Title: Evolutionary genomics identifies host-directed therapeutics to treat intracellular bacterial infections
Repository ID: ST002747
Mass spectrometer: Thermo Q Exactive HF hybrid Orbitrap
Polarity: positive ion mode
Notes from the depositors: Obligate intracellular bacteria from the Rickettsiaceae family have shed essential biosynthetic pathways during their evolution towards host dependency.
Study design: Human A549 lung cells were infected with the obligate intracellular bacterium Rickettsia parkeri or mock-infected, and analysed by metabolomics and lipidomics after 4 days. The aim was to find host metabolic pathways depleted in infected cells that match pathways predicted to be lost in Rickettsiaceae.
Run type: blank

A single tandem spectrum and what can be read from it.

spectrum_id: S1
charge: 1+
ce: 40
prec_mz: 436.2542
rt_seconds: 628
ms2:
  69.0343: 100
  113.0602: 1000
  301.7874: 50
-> [M+NH4]+ of C20H34O9; a weak lead is C=C(C)C(=O)OCCOCCOCCOCCOCCOCCOC(=O)C(=C)C or something close to it.
Chance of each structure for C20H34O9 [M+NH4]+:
- C=C(C)C(=O)OCCOCCOCCOCCOCCOCCOC(=O)C(=C)C (0.28)
- other (0.72)
Annotated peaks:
- m/z 69.0343 C4H5O+
- m/z 113.0602 C6H9O2+
